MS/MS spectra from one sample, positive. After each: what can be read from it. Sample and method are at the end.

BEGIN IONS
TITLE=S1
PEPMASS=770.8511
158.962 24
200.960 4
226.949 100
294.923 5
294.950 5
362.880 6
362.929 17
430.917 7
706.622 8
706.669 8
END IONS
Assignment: Likely salt cluster ion: C11H7O18F6Na10+. Retention 11.7 min.

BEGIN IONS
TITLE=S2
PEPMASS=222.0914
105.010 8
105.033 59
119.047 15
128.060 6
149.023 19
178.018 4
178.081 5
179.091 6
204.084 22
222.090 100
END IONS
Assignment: Best ion formula, uncertain: C15H12NO+. This spectrum alone may not be enough to confirm it. Retention 13.1 min.

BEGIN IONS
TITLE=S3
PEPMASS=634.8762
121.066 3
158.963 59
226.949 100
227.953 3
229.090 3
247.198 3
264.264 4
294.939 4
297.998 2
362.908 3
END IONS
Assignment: Reads as inorganic or metal-containing ion. Retention 11.7 min.

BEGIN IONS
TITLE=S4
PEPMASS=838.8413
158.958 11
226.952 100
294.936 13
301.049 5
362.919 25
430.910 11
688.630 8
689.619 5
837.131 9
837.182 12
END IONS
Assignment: Likely salt cluster ion: C12H8O20F6Na11+. Retention 12.1 min.

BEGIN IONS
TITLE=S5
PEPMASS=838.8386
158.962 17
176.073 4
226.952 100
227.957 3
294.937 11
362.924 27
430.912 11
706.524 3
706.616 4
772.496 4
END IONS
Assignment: Likely salt cluster ion: C12H8O20F6Na11+. Retention 11.8 min.

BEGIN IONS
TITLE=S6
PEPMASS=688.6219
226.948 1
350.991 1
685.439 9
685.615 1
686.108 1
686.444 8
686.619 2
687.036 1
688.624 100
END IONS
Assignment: Best ion formula, uncertain: C42H83NNaO4+. Another ion of the same compound would help confirm this. Retention 12.0 min.

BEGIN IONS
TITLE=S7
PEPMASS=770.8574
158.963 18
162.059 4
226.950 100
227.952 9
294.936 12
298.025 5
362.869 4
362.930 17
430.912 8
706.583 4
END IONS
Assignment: Likely salt cluster ion: C11H7O18F6Na10+. Retention 11.8 min.

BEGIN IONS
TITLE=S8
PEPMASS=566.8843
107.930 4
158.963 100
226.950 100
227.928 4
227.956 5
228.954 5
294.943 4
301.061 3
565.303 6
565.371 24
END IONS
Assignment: Reads as inorganic or metal-containing ion. Retention 11.7 min.

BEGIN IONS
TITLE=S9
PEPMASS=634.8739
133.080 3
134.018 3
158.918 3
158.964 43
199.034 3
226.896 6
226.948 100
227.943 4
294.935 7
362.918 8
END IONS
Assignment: Reads as inorganic or metal-containing ion. Retention 11.7 min.

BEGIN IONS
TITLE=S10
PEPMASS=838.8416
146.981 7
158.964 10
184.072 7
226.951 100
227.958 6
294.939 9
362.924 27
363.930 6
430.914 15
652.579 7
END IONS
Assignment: Likely salt cluster ion: C12H8O20F6Na11+. Retention 12.3 min.

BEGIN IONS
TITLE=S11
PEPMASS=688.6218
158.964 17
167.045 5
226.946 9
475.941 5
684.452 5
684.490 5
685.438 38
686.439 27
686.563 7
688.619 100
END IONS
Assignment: Best ion formula, uncertain: C42H83NNaO4+. Another ion of the same compound would help confirm this. Retention 11.9 min.

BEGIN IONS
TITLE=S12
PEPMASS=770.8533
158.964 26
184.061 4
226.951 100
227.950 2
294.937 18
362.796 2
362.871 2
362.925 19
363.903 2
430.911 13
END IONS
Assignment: Likely salt cluster ion: C11H7O18F6Na10+. A better scan would help confirm this. Retention 12.3 min.

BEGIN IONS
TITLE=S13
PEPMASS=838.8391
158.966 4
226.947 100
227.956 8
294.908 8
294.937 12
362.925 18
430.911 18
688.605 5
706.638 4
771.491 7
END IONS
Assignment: Likely salt cluster ion: C12H8O20F6Na11+. Retention 11.9 min.

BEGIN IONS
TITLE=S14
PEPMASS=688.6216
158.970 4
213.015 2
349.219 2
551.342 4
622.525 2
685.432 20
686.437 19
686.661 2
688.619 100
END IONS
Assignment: Best ion formula, uncertain: C42H83NNaO4+. Another ion of the same compound would help confirm this. Retention 11.9 min.

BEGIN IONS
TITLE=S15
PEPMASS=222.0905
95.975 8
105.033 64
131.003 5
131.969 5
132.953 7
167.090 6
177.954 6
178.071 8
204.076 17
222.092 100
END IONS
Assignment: Best ion formula, uncertain: C15H12NO+. Retention 12.5 min.
Annotated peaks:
- 105.033 C7H5O+
- 222.092 C15H12NO+ (precursor)

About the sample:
Source given for the study: animalia
Instrument: maXis
Preparation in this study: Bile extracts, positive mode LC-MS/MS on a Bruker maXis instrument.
Material: bile
Method: positive mode LC-MS/MS, maXis
Data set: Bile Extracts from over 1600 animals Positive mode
